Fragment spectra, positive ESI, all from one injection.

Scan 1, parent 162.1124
Major (> 20 %): 162.1120 [C7H16NO3+ precursor] 103.0377 102.0906 [C5H12NO+ loss of C2H4O2] 85.0278 [C4H5O2+ loss of C3H11NO] | Moderate (5–20 %): 116.9720 106.0177 97.9597 90.9496 80.0528 | Minor (≤ 5 %): 137.0292 136.0541 132.9715 119.9877 117.9776
Call: Composition C7H16NO3+; not identified further. This scan alone may not settle the call. Observed at 14 s.

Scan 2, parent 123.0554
Major (> 20 %): 123.0555 [C6H7N2O+ precursor] 80.0499 [C5H6N+ loss of HNCO] | Moderate (5–20 %): 96.0443 [C5H6NO+ loss of HCN] 78.0349 | Minor (≤ 5 %): 106.0271
Call: [M+H]+ of C6H6N2O, probably Nicotinamide, NC(=O)c1cccnc1. Likely class: Pyridines and derivatives. This scan alone may not settle the call. Observed at 14 s.
Candidates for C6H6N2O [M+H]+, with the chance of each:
Nicotinamide, NC(=O)c1cccnc1 (0.88)
none of these (0.12)

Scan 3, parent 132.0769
Major (> 20 %): 132.0766 [C4H10N3O2+ precursor] 90.0550 [C3H8NO2+ loss of CH2N2] | Moderate (5–20 %): 114.0664 [C4H8N3O+ loss of H2O] 87.0785 87.0549 [C3H7N2O+ loss of CH3NO]
Call: [M+H]+ of C4H9N3O2, probably Creatine, CN(CC(=O)O)C(=N)N. Likely class: Carboxylic acids and derivatives. Observed at 17 s.
Candidates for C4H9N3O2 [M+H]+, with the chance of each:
Creatine, CN(CC(=O)O)C(=N)N (0.86)
none of these (0.14)

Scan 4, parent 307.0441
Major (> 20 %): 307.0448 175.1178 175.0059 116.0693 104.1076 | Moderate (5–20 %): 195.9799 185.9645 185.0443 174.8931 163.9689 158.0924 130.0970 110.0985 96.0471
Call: Fragments with one fitting formula: 104.1076 C5H14NO+. Often a marker: 104.1076 (choline); isomers are possible. Observed at 17 s.

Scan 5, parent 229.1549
Major (> 20 %): 229.1552 [C11H21N2O3+ precursor] 142.0865 [C7H12NO2+ loss of C4H9NO] | Moderate (5–20 %): 143.0885 124.0756 [C7H10NO+] 114.0546 [C5H8NO2+] 96.0805 [C6H10N+] | Minor (≤ 5 %): 116.0726
Call: Tentatively Tmap, CC(C(=O)N1CCCC1C(=O)[O-])[N+](C)(C)C (C11H21N2O3, [M]+). Observed at 18 s.
Candidates, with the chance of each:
Tmap, CC(C(=O)N1CCCC1C(=O)[O-])[N+](C)(C)C as [M]+ (0.69)
C[N+](C)(C)CCC(=O)N1CCCC1C(=O)O as [M]+ (in silico) (0.03)
none of these (0.28)

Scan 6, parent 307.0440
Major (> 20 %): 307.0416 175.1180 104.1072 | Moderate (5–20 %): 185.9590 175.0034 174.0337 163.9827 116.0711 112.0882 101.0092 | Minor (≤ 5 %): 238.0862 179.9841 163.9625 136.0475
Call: Fragments with one fitting formula: 116.0711 C5H10NO2+, 104.1072 C5H14NO+. Often a marker: 104.1072 (choline); isomers are possible. Observed at 18 s.

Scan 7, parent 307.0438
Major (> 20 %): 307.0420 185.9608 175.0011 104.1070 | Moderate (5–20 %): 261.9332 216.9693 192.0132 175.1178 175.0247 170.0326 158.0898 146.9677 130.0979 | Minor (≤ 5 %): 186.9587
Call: Mass differences fit C5H8O4 to 175.0011. Fragments with one fitting formula: 104.1070 C5H14NO+. Often a marker: 104.1070 (choline); isomers are possible. Observed at 19 s.

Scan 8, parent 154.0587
Major (> 20 %): 136.0485 [C4H7N3NaO+ loss of H2O] 110.0729 95.0613 83.0617 | Moderate (5–20 %): 154.0572 [C4H9N3NaO2+ precursor] 148.9582 131.0185 114.0968 110.0324 107.0006 93.0389 85.0747 83.0161 82.0376
Call: Best ion formula, uncertain: C4H9N3NaO2+. Observed at 22 s.
Candidates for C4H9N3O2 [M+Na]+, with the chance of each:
Creatine, CN(CC(=O)O)C(=N)N (0.15)
2-carbamimidamidopropanoic acid, CC(NC(=N)N)C(=O)O (0.03)
none of these (0.82)

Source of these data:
Sample origin: Mus musculus
Instrument: maXis
This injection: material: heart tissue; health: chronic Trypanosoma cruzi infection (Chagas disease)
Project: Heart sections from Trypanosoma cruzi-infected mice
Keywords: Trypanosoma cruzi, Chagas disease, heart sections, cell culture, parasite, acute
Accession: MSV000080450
